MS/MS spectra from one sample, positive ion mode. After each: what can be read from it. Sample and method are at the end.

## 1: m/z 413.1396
185.042 4 = C6H10NaO5+
189.051 8 = C9H10NaO3+
250.082 11 = C11H15NaO5+•
251.089 15 = C11H16NaO5+
413.141 100 = precursor
Call: Tentatively COc1cc(CC(O)CO)cc(OC)c1OC1OC(CO)C(O)C(O)C1O or a related isomer (C17H26O10, [M+Na]+). (p = 0.63). Retention 0.8 min.
Chance of each structure for C17H26O10 [M+Na]+: COc1cc(CC(O)CO)cc(OC)c1OC1OC(CO)C(O)C(O)C1O (0.63) | not listed (0.37)

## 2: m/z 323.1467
159.080 2 = C11H11O+
200.035 2
233.115 3 = C12H18NaO3+ (C3H6O3 lost)
234.954 2
265.105 10 = C12H18NaO5+ (C3H6O lost)
294.202 2
305.135 23 = C15H22NaO5+ (H2O lost)
323.147 100 = precursor
Call: Ion formula probably C15H24NaO6+. (p = 0.90). Retention 1.7 min.

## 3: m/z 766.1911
167.071 3
171.011 11 = C7H7O3S+
176.131 2
192.081 3
236.107 3
264.110 2
272.038 5
284.143 6
306.078 15
312.163 4
319.124 2
327.186 3
405.955 2
456.801 2
458.073 9
489.992 2
498.194 5
563.133 5
579.160 6
749.165 100 = C37H37N2O9S3+ (NH3 lost)
Call: [M+NH4]+ of C37H36N2O9S3; best candidate, uncertain: Acid Blue 9, CCN(Cc1cccc(S(=O)(=O)O)c1)c1ccc(C(=C2C=CC(=[N+](CC)Cc3cccc(S(=O)(=O)[O-])c3)C=C2)c2ccccc2S(=O)(=O)O)cc1. Likely class: Benzene and substituted derivatives. (p = 0.59). Retention 3.4 min.
Chance of each structure for C37H36N2O9S3 [M+NH4]+: Acid Blue 9, CCN(Cc1cccc(S(=O)(=O)O)c1)c1ccc(C(=C2C=CC(=[N+](CC)Cc3cccc(S(=O)(=O)[O-])c3)C=C2)c2ccccc2S(=O)(=O)O)cc1 (0.59) | CCN(Cc1ccccc1S(=O)(=O)O)c1ccc(C(=C2C=CC(=[N+](CC)Cc3ccccc3S(=O)(=O)O)C=C2)c2ccccc2S(=O)(=O)[O-])cc1 (0.07) | C.I. Acid Green 5, CCN(Cc1cccc(S(=O)(=O)O)c1)c1ccc(C(=C2C=CC(=[N+](CC)Cc3cccc(S(=O)(=O)[O-])c3)C=C2)c2ccc(S(=O)(=O)O)cc2)cc1 (0.04) | CCN(Cc1ccc(S(=O)(=O)O)cc1)c1ccc(C(=C2C=CC(=[N+](CC)Cc3ccc(S(=O)(=O)O)cc3)C=C2)c2ccccc2S(=O)(=O)[O-])cc1 (0.03) | not listed (0.27)

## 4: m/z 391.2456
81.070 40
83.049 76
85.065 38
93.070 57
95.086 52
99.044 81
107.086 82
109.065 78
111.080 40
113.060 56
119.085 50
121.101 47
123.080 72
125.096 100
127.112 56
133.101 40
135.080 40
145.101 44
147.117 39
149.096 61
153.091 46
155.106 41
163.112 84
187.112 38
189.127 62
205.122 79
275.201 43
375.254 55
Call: Fragments with one fitting formula: 163.112 C11H15O+, 155.106 C9H15O2+, 149.096 C10H13O+, 147.117 C11H15+, 145.101 C11H13+, 133.101 C10H13+, 127.112 C8H15O+, 119.085 C9H11+, 113.060 C6H9O2+, 111.080 C7H11O+, 109.065 C7H9O+, 107.086 C8H11+, 99.044 C5H7O2+, 95.086 C7H11+, 93.070 C7H9+, 85.065 C5H9O+, 83.049 C5H7O+, 81.070 C6H9+. Ranked ion formulas (unconfirmed): C21H36NaO5+ (score 0.09, explains 95%). Retention 4.6 min.

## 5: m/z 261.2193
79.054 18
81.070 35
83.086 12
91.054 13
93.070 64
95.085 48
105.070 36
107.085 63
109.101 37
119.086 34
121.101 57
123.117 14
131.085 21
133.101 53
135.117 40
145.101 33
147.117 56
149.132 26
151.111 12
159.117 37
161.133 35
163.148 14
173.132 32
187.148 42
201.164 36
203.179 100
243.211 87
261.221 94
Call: Fragments with one fitting formula: 163.148 C12H19+, 159.117 C12H15+, 151.111 C10H15O+, 149.132 C11H17+, 147.117 C11H15+, 145.101 C11H13+, 135.117 C10H15+, 133.101 C10H13+, 131.085 C10H11+, 123.117 C9H15+, 109.101 C8H13+, 107.085 C8H11+, 105.070 C8H9+, 95.085 C7H11+, 91.054 C7H7+, 83.086 C6H11+, 81.070 C6H9+. Retention 5.5 min.

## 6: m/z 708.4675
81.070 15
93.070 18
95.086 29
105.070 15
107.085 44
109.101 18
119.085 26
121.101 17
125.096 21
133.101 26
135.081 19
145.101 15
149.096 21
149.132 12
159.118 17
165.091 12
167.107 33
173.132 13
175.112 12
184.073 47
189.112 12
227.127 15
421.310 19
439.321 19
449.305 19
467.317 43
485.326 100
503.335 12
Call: Fragments with one fitting formula: 149.132 C11H17+, 149.096 C10H13O+, 145.101 C11H13+, 133.101 C10H13+, 119.085 C9H11+, 109.101 C8H13+, 107.085 C8H11+, 105.070 C8H9+, 95.086 C7H11+, 93.070 C7H9+, 81.070 C6H9+. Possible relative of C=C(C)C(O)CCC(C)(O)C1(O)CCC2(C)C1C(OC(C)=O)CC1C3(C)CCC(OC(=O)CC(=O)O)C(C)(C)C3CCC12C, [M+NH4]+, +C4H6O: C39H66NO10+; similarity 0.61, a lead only. Retention 5.9 min.

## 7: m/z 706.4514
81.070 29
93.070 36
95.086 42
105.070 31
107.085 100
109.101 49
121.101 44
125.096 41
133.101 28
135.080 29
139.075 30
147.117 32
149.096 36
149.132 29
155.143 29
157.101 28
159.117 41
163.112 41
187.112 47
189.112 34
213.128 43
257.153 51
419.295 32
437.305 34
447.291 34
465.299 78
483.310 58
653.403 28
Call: Fragments with one fitting formula: 163.112 C11H15O+, 159.117 C12H15+, 157.101 C12H13+, 155.143 C10H19O+, 149.132 C11H17+, 149.096 C10H13O+, 147.117 C11H15+, 133.101 C10H13+, 109.101 C8H13+, 107.085 C8H11+, 105.070 C8H9+, 95.086 C7H11+, 93.070 C7H9+, 81.070 C6H9+. Retention 6.0 min.

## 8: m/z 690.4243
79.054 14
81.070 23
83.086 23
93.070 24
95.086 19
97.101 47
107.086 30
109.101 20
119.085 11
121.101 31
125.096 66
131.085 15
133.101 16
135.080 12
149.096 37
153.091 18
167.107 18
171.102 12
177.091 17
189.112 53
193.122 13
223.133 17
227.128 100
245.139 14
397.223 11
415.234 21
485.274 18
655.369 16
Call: Fragments with one fitting formula: 171.102 C9H15O3+, 149.096 C10H13O+, 133.101 C10H13+, 131.085 C10H11+, 119.085 C9H11+, 109.101 C8H13+, 107.086 C8H11+, 97.101 C7H13+, 95.086 C7H11+, 93.070 C7H9+, 83.086 C6H11+, 81.070 C6H9+, 79.054 C6H7+. Retention 6.0 min.

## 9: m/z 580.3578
85.101 9 = C6H13+
87.044 3
89.060 52
133.086 26
141.010 4
155.026 10 = C8H8ClO+
169.041 6 = C9H10ClO+
177.112 6
183.057 6 = C10H12ClO+
197.072 3
211.088 3
281.167 100 = C17H26ClO+
325.193 17
369.219 6
563.335 9 = C29H52ClO8+ (NH3 lost)
Call: Ion formula probably C29H55ClNO8+. This scan alone may not settle the call. (p = 0.72). Retention 6.6 min.
Chance of each structure for C29H51ClO8 [M+NH4]+: CCCCCCCCCc1ccc(OCCOCCOCCOCCOCCOCCOCCO)c(Cl)c1 (in silico) (0.10) | not listed (0.90)

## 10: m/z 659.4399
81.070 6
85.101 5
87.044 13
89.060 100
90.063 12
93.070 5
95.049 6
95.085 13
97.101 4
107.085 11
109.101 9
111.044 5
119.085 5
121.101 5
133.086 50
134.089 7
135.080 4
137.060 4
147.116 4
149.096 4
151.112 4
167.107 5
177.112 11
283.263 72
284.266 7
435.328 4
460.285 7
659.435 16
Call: Fragments with one fitting formula: 133.086 C6H13O3+, 111.044 C6H7O2+, 109.101 C8H13+, 107.085 C8H11+, 95.085 C7H11+, 95.049 C6H7O+, 89.060 C4H9O2+, 87.044 C4H7O2+, 81.070 C6H9+. Retention 6.7 min.

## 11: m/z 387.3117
75.044 100 = C3H7O2+
79.055 6 = C6H7+
81.070 50 = C6H9+
83.049 4
83.086 37 = C6H11+
85.101 43 = C6H13+
87.044 5 = C4H7O2+
93.070 7 = C7H9+
95.085 77 = C7H11+
97.101 26 = C7H13+
107.086 8 = C8H11+
109.101 45 = C8H13+
111.080 4 = C7H11O+
111.117 7 = C8H15+
113.059 3
119.085 4
121.101 4
123.117 20 = C9H15+
125.096 10
131.070 40 = C6H11O3+
133.101 4 = C10H13+
137.132 11 = C10H17+
149.080 3
149.132 4 = C11H17+
173.131 5
239.237 35 = C16H31O+
313.274 11 = C19H37O3+ (C3H6O2 lost)
369.276 4
Call: Likely formula C22H42O5 ([M+H]+, ion C22H43O5+). (p = 0.72). Retention 6.8 min.
Chance of each structure for C22H44O6 [M+H-H2O]+: [3-(2,3-dihydroxypropoxy)-2-hydroxypropyl] hexadecanoate, CCCCCCCCCCCCCCCC(=O)OCC(O)COCC(O)CO (0.05) | not listed (0.95)

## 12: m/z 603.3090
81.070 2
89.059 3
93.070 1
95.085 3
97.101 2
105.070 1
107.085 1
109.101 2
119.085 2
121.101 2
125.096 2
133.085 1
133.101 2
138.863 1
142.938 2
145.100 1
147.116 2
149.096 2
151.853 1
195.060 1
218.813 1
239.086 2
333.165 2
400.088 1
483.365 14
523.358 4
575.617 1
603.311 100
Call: Fragments with one fitting formula: 133.101 C10H13+, 119.085 C9H11+, 109.101 C8H13+, 107.085 C8H11+, 105.070 C8H9+, 97.101 C7H13+, 95.085 C7H11+, 93.070 C7H9+, 89.059 C4H9O2+, 81.070 C6H9+. Retention 7.0 min.

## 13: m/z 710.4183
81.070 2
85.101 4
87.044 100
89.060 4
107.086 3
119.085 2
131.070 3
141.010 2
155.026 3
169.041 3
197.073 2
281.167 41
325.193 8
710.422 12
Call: Fragments with one fitting formula: 87.044 C4H7O2+. Ranked ion formulas (unconfirmed): C41H61NO7P+ (score 0.16, explains 100%). Retention 7.1 min.

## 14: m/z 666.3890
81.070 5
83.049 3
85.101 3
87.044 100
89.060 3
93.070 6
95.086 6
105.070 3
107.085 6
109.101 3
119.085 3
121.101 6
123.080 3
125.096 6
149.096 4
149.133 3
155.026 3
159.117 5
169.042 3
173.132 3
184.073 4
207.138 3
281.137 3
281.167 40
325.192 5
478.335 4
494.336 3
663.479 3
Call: Fragments with one fitting formula: 107.085 C8H11+, 95.086 C7H11+, 93.070 C7H9+, 87.044 C4H7O2+. Retention 7.1 min.

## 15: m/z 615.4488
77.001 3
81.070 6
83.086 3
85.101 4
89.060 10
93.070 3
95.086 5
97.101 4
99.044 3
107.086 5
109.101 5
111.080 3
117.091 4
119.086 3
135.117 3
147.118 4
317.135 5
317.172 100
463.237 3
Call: Fragments with one fitting formula: 109.101 C8H13+, 107.086 C8H11+, 95.086 C7H11+, 89.060 C4H9O2+, 81.070 C6H9+. Retention 7.5 min.

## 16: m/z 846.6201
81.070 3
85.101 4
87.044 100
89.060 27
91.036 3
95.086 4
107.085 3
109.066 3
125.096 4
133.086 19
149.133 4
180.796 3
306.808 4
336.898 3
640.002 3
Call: Fragments with one fitting formula: 133.086 C6H13O3+, 89.060 C4H9O2+, 87.044 C4H7O2+. Retention 7.5 min.

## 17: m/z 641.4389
81.070 22 = C6H9+
83.086 10 = C6H11+
93.070 11 = C7H9+
95.049 7 = C6H7O+
95.085 22 = C7H11+
97.101 7 = C7H13+
105.070 15 = C8H9+
107.086 22 = C8H11+
109.101 23 = C8H13+
119.086 12 = C9H11+
121.065 8 = C8H9O+
121.101 16
123.117 7 = C9H15+
133.102 8 = C10H13+
135.117 9 = C10H15+
145.101 12 = C11H13+
147.117 8 = C11H15+
149.060 18 = C9H9O2+
159.117 11 = C12H15+
163.111 7 = C11H15O+
229.160 8 = C16H21O+
271.168 8
331.227 29 = C21H31O3+
345.204 7
453.337 16 = C30H45O3+
497.327 7 = C31H45O5+
595.372 13
641.440 100 = precursor
Call: Ion formula probably C39H61O7+. This scan alone may not settle the call. (p = 0.79). Retention 7.6 min.

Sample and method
Study organism: Homo sapiens
Acquired on: Q Exactive
Study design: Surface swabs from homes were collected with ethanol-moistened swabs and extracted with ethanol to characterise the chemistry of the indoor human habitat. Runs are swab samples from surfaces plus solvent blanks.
Setting: house
Extract: ethanol
Material: surface swab
Project: Homechem LCMS data
Keywords: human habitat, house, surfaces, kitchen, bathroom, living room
